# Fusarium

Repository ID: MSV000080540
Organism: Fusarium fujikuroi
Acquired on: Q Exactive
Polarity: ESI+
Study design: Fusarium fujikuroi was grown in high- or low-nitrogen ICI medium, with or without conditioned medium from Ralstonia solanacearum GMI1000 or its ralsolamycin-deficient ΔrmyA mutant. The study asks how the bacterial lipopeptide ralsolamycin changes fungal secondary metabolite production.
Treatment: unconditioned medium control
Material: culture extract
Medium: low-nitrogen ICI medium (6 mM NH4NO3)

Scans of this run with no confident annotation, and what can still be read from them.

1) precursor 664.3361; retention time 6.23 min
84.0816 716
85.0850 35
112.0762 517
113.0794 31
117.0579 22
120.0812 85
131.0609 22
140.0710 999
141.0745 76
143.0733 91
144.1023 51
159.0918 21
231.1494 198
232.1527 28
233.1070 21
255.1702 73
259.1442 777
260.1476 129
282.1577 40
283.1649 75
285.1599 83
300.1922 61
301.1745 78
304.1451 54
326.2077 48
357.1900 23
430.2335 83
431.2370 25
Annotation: Fragments with one fitting formula: 120.0812 C8H10N+, 84.0816 C5H10N+.

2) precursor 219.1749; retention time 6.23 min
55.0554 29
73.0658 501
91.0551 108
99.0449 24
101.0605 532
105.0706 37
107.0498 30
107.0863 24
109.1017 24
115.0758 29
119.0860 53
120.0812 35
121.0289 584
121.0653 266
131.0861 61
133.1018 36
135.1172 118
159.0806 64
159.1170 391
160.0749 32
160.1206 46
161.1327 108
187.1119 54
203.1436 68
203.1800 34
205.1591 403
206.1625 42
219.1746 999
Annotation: Tentative composition C15H23O+. Confidence 0.78.
Peak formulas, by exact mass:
m/z 55.0554 C4H7+ (C11H16O lost)
m/z 73.0658 C4H9O+ (C11H14 lost)
m/z 91.0551 C7H7+ (C8H16O lost)
m/z 105.0706 C8H9+ (C7H14O lost)
m/z 107.0498 C7H7O+ (C8H16 lost)
m/z 107.0863 C8H11+ (C7H12O lost)
m/z 109.1017 C8H13+ (C7H10O lost)
m/z 119.0860 C9H11+ (C6H12O lost)
m/z 121.0653 C8H9O+ (C7H14 lost)
m/z 131.0861 C10H11+ (C5H12O lost)
m/z 133.1018 C10H13+ (C5H10O lost)
m/z 135.1172 C10H15+ (C5H8O lost)
m/z 159.1170 C12H15+ (C3H8O lost)
m/z 161.1327 C12H17+ (C3H6O lost)
m/z 203.1436 C14H19O+ (CH4 lost)
m/z 205.1591 C14H21O+ (CH2 lost)
m/z 219.1746 C15H23O+ (precursor)

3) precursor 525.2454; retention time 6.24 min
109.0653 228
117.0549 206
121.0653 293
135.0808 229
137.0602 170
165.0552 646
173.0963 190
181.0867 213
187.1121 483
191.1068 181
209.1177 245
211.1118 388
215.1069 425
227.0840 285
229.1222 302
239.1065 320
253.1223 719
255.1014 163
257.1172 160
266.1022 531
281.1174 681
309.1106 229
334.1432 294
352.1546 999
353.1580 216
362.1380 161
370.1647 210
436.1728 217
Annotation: Fragments with one fitting formula: 117.0549 C5H9O3+.

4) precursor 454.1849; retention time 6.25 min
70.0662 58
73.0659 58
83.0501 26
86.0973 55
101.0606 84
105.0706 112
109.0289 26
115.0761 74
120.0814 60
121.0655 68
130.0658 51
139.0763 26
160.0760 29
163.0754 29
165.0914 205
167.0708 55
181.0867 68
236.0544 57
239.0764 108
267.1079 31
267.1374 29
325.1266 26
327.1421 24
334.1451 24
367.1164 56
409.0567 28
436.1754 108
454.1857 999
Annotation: Formula candidates: C18H33NO10P+ 0.50; C17H32N3O9S+ 0.17; C23H29NNaO7+ 0.16. Mass differences fit H2O to 436.1754. Fragments with one fitting formula: 130.0658 C9H8N+, 121.0655 C8H9O+, 120.0814 C8H10N+, 115.0761 C6H11O2+, 105.0706 C8H9+, 101.0606 C5H9O2+, 86.0973 C5H12N+, 83.0501 C5H7O+, 73.0659 C4H9O+, 70.0662 C4H8N+.

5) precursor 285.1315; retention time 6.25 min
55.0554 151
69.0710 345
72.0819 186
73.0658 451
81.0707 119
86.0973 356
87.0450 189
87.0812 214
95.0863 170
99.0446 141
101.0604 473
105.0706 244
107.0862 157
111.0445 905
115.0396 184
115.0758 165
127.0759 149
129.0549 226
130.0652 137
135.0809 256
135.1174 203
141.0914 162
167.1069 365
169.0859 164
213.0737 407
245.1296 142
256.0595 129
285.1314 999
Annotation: Fragments with one fitting formula: 135.1174 C10H15+, 130.0652 C9H8N+, 115.0396 C5H7O3+, 107.0862 C8H11+, 105.0706 C8H9+, 101.0604 C5H9O2+, 99.0446 C5H7O2+, 95.0863 C7H11+, 87.0812 C5H11O+, 87.0450 C4H7O2+, 86.0973 C5H12N+, 81.0707 C6H9+, 73.0658 C4H9O+, 72.0819 C4H10N+, 69.0710 C5H9+, 55.0554 C4H7+.

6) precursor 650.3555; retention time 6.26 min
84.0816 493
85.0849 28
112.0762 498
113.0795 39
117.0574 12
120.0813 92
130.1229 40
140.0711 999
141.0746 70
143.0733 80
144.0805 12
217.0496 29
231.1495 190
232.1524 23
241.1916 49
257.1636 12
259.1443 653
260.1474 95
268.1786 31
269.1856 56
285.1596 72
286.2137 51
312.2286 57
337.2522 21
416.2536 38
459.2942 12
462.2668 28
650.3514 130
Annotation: Fragments with one fitting formula: 120.0813 C8H10N+, 84.0816 C5H10N+.

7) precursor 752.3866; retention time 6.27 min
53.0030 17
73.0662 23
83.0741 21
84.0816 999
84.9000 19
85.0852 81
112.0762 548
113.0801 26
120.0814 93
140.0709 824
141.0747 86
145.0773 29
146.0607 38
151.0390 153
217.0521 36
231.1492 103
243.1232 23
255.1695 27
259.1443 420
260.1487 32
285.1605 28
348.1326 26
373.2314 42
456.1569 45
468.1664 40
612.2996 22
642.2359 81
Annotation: Fragments with one fitting formula: 120.0814 C8H10N+, 84.0816 C5H10N+.

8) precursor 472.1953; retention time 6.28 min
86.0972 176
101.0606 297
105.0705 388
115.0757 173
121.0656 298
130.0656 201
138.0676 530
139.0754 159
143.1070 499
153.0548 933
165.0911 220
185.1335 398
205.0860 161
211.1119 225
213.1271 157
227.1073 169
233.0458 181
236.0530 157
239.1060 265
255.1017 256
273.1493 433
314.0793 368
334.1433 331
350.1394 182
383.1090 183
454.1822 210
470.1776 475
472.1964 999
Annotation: Fragments with one fitting formula: 130.0656 C9H8N+, 121.0656 C8H9O+, 105.0705 C8H9+, 101.0606 C5H9O2+, 86.0972 C5H12N+.

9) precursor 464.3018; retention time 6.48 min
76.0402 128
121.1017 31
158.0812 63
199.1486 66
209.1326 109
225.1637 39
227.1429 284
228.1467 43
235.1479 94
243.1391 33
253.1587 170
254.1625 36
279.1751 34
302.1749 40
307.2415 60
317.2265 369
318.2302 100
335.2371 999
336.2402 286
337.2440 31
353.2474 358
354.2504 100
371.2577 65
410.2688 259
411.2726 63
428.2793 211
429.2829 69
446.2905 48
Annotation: Tentative composition C26H42NO6+. Class: Steroids and steroid derivatives. Confidence 0.81.
Peak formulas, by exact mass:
m/z 76.0402 C2H6NO2+
m/z 158.0812 C7H12NO3+
m/z 199.1486 C15H19+
m/z 209.1326 C16H17+
m/z 227.1429 C16H19O+
m/z 235.1479 C18H19+
m/z 253.1587 C18H21O+
m/z 307.2415 C23H31+ (C3H11NO6 lost)
m/z 317.2265 C24H29+ (C2H13NO6 lost)
m/z 335.2371 C24H31O+ (C2H11NO5 lost)
m/z 353.2474 C24H33O2+ (C2H9NO4 lost)
m/z 371.2577 C24H35O3+ (C2H7NO3 lost)
m/z 410.2688 C26H36NO3+ (3 H2O lost)
m/z 428.2793 C26H38NO4+ (2 H2O lost)
m/z 446.2905 C26H40NO5+ (H2O lost)

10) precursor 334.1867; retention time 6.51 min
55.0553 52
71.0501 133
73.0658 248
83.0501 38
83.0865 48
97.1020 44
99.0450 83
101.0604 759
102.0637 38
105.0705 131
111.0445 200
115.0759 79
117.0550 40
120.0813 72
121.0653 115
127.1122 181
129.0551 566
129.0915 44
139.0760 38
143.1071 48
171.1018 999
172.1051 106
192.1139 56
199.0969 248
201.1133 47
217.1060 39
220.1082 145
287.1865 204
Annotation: Tentative composition C15H28NO7+. The call may need more than this one scan. Confidence 0.57.
Peak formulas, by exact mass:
m/z 55.0553 C4H7+
m/z 71.0501 C4H7O+
m/z 73.0658 C4H9O+
m/z 83.0865 C6H11+
m/z 97.1020 C7H13+
m/z 99.0450 C5H7O2+
m/z 101.0604 C5H9O2+
m/z 105.0705 C8H9+
m/z 111.0445 C6H7O2+
m/z 115.0759 C6H11O2+
m/z 117.0550 C5H9O3+
m/z 121.0653 C8H9O+
m/z 127.1122 C8H15O+
m/z 129.0551 C6H9O3+
m/z 129.0915 C7H13O2+
m/z 143.1071 C8H15O2+ (C7H13NO5 lost)
m/z 171.1018 C9H15O3+ (C6H13NO4 lost)
m/z 199.0969 C10H15O4+ (C5H13NO3 lost)
m/z 201.1133 C10H17O4+ (C5H11NO3 lost)

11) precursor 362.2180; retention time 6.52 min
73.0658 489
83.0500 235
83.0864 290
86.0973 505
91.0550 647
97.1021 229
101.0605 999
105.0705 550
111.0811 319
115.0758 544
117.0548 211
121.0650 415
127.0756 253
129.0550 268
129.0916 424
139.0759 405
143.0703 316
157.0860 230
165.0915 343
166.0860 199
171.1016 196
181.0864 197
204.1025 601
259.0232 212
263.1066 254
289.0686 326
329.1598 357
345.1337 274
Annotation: Formula candidates: C17H32NO7+ 0.39. Fragments with one fitting formula: 117.0548 C5H9O3+, 111.0811 C7H11O+, 105.0705 C8H9+, 101.0605 C5H9O2+, 97.1021 C7H13+, 91.0550 C7H7+, 86.0973 C5H12N+, 83.0864 C6H11+, 83.0500 C5H7O+, 73.0658 C4H9O+.

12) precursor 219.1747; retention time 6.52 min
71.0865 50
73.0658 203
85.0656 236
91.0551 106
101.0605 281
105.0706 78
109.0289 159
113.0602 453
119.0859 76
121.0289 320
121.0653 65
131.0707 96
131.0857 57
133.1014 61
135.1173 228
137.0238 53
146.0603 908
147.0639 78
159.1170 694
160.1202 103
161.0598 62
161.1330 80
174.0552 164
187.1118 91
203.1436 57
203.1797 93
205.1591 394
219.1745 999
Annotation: Tentative composition C15H23O+. This scan alone may not settle the call.

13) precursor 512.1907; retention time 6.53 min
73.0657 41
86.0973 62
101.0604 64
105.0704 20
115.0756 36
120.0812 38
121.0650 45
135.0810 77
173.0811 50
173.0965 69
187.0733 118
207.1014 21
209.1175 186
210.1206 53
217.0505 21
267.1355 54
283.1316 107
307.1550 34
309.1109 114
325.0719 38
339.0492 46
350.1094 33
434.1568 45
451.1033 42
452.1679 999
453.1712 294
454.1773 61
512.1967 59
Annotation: Mass differences fit C8H13NO5 to 309.1109. Fragments with one fitting formula: 101.0604 C5H9O2+, 86.0973 C5H12N+.

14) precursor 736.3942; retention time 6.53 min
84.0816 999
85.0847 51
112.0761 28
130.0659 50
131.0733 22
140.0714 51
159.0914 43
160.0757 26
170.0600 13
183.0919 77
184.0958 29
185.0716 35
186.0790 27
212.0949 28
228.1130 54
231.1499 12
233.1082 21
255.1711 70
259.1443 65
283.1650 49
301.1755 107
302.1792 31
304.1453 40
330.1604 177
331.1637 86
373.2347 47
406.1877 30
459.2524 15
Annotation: Fragments with one fitting formula: 140.0714 C7H10NO2+, 84.0816 C5H10N+.

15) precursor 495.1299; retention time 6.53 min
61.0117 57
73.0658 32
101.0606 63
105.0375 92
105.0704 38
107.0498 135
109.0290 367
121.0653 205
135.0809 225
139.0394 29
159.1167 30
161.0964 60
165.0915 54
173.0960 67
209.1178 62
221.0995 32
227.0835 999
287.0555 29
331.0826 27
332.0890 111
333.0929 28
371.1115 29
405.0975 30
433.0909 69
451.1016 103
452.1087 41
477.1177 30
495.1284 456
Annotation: Fragments with one fitting formula: 109.0290 C6H5O2+, 107.0498 C7H7O+, 101.0606 C5H9O2+.

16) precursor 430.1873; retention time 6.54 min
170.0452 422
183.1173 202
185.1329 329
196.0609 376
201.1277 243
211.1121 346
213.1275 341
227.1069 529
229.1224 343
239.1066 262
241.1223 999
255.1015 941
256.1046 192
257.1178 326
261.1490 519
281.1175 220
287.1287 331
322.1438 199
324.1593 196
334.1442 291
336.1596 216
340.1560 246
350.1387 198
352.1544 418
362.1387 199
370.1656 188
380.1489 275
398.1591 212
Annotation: Reads as calcium adduct ion (CaC17H32N3O7+). Confidence 0.63.

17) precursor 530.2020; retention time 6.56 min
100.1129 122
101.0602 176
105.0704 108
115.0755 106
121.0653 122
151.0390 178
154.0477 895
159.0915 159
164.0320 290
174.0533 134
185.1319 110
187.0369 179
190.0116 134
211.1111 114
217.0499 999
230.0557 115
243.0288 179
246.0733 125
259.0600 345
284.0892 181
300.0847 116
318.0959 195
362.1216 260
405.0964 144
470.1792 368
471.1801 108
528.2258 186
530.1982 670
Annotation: Fragments with one fitting formula: 159.0915 C10H11N2+, 105.0704 C8H9+, 101.0602 C5H9O2+, 100.1129 C6H14N+.

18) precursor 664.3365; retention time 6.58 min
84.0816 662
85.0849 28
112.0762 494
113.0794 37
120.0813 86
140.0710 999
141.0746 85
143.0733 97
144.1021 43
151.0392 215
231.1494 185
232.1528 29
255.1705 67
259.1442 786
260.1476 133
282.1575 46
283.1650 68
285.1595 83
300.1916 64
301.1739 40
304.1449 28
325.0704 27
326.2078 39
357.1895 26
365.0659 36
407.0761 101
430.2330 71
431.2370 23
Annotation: Fragments with one fitting formula: 120.0813 C8H10N+, 84.0816 C5H10N+.

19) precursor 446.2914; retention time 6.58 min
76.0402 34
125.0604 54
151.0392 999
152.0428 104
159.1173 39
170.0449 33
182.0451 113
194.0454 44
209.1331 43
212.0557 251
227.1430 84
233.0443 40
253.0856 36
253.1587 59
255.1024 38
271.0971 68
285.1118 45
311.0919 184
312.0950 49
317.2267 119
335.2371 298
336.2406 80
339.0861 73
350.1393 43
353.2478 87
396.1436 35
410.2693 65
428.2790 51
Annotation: Tentative composition C26H40NO5+. This scan alone may not settle the call. Confidence 0.80.
Peak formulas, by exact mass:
m/z 125.0604 C7H9O2+
m/z 151.0392 C8H7O3+
m/z 182.0451 C8H8NO4+
m/z 194.0454 C9H8NO4+
m/z 209.1331 C16H17+
m/z 212.0557 C9H10NO5+
m/z 227.1430 C16H19O+
m/z 233.0443 C12H9O5+
m/z 253.1587 C18H21O+ (C8H19NO4 lost)
m/z 317.2267 C24H29+ (C2H11NO5 lost)
m/z 335.2371 C24H31O+ (C2H9NO4 lost)
m/z 353.2478 C24H33O2+ (C2H7NO3 lost)
m/z 410.2693 C26H36NO3+ (2 H2O lost)
m/z 428.2790 C26H38NO4+ (H2O lost)
Candidates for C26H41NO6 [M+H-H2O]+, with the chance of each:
7-oxo-glycodeoxycholate, CC(CCC(=O)NCC(=O)O)C1CCC2C3C(=O)CC4CC(O)CCC4(C)C3CC(O)C12C (0.31)
not listed (0.69)
